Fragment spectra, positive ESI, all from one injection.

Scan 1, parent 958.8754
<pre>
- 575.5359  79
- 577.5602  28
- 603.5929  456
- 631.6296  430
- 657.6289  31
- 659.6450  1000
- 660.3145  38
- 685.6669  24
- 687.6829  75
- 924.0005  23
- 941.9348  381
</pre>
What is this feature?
The ion is C61H116NO6+. A better scan would help confirm this. Elutes at 4262 s.

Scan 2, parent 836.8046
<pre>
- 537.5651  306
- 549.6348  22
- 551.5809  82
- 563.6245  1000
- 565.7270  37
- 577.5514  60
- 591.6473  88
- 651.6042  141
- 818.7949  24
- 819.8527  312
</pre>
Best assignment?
Best ion formula, uncertain: C53H106NO5+. A better scan would help confirm this. Elutes at 4261 s.

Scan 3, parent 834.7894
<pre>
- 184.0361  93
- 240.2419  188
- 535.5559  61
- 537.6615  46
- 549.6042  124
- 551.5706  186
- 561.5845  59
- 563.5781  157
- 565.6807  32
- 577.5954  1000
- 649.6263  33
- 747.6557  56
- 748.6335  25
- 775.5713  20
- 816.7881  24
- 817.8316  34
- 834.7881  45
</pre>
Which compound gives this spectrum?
Best ion formula, uncertain: C53H104NO5+. Elutes at 4248 s.

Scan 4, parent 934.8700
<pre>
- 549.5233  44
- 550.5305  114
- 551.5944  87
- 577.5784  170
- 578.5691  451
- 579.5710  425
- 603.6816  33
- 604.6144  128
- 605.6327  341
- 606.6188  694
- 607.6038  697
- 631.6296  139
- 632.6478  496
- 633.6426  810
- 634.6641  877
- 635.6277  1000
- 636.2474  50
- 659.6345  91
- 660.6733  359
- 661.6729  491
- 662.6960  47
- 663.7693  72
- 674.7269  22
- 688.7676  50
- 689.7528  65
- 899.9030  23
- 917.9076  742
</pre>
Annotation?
Best ion formula, uncertain: C59H114NO6+. What was isolated is the M+2 isotope of that ion. (p = 0.57). Elutes at 4279 s.

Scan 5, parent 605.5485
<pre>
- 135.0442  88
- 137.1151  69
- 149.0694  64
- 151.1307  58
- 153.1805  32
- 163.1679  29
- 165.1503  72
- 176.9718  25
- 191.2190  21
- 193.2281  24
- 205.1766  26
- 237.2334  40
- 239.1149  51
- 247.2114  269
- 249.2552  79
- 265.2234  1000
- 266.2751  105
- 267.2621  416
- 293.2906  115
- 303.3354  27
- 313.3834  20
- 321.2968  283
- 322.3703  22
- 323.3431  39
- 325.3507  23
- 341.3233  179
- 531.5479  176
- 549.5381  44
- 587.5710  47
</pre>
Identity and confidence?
The ion is C39H73O4+. A better scan would help confirm this. Some main peaks are unassigned, so the spectrum may be mixed. Elutes at 4265 s.

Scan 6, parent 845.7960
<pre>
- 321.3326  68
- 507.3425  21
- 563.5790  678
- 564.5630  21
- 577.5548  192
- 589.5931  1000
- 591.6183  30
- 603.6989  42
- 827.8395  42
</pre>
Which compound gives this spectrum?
Likely formula C55H104O5 ([M+H]+, ion C55H105O5+). A better scan would help confirm this. (p = 0.82). Elutes at 4257 s.
Peak assignments: 589.5931: C40H77O2+; 577.5548: C38H73O3+

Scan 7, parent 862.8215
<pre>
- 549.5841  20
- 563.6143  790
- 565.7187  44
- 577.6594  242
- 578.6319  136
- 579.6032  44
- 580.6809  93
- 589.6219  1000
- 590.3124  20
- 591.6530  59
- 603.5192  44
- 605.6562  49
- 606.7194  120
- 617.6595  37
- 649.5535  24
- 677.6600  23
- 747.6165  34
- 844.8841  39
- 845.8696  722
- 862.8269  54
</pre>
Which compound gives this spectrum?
The ion is C55H108NO5+. A better scan would help confirm this. Some main peaks are unassigned, so the spectrum may be mixed. Elutes at 4246 s.

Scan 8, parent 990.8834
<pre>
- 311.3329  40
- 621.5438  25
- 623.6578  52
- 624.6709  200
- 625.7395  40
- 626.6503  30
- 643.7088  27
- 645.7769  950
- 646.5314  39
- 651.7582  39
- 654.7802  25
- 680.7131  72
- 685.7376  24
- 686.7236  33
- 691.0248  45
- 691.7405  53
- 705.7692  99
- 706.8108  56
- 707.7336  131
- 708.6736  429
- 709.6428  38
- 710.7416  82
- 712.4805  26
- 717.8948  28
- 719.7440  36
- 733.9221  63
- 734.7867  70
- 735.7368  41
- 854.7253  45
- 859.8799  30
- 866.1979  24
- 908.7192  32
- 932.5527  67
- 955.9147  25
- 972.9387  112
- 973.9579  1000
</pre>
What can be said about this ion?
Best ion formula, uncertain: C65H116NO5+. Another ion of the same compound would help confirm this. Elutes at 4284 s.

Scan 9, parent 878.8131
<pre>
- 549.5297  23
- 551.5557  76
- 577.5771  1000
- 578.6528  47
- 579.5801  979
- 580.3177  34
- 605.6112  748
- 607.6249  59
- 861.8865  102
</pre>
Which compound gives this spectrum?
The ion is C55H108NO6+. A better scan would help confirm this. (p = 0.94). Elutes at 4271 s.

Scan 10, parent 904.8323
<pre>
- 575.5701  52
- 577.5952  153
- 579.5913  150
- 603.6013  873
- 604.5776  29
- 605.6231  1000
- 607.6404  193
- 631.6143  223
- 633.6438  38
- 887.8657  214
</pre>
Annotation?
Best ion formula, uncertain: C57H110NO6+. A better scan would help confirm this. Elutes at 4252 s.

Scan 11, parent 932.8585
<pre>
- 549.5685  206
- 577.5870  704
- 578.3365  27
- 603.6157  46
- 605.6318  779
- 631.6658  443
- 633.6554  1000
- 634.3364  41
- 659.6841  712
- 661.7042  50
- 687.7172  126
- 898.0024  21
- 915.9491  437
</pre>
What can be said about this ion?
Best ion formula, uncertain: C59H114NO6+. Elutes at 4269 s.

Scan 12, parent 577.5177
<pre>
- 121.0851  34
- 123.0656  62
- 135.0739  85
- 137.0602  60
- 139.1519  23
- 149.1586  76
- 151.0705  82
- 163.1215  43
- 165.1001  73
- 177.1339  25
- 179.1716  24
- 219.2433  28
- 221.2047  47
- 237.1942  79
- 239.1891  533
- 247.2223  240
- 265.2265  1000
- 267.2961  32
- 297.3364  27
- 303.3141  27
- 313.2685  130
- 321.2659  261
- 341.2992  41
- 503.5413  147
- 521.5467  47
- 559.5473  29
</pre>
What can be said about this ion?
The ion is C37H69O4+. A better scan would help confirm this. Some main peaks are unassigned, so the spectrum may be mixed. Elutes at 4260 s.

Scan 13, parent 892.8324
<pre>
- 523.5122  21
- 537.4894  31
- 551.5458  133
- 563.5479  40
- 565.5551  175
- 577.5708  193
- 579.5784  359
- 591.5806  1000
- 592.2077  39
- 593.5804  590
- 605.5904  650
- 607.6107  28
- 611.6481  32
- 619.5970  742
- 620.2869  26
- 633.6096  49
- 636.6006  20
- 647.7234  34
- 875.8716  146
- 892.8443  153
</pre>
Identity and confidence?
Best ion formula, uncertain: C56H110NO6+. A better scan would help confirm this. Elutes at 4256 s.

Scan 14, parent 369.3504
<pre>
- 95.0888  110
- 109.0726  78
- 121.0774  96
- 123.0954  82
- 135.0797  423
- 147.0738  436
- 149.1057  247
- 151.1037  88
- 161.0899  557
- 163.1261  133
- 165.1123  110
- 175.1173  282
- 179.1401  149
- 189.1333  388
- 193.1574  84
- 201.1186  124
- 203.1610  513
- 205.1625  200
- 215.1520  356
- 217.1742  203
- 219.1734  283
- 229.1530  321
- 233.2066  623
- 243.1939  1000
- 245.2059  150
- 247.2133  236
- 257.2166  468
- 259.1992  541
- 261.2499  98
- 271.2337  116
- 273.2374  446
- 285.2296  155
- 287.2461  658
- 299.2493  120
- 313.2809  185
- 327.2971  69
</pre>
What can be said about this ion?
The ion is C27H45+. A better scan would help confirm this. Some main peaks are unassigned, so the spectrum may be mixed. Elutes at 4243 s.

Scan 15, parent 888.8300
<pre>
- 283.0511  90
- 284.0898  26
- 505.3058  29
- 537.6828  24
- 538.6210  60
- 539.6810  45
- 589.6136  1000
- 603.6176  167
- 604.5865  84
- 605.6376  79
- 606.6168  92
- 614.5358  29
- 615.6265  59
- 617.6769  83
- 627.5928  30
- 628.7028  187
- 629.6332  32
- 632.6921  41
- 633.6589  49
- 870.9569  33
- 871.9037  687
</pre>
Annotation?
Best ion formula, uncertain: C57H110NO5+. A better scan would help confirm this. Elutes at 4244 s.

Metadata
Organism or sample type: Homo sapiens
Instrument: LTQ Orbitrap Velos
Preparation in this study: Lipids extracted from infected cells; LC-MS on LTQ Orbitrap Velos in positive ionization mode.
Run details: strain: 2B4; material: cells; dose: MOI 5; method: lipidomics, positive ionization, LTQ Orbitrap Velos; treatment: mock infection; time: 60 h post-infection
Title: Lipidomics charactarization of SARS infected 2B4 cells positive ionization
Tags: proteomics
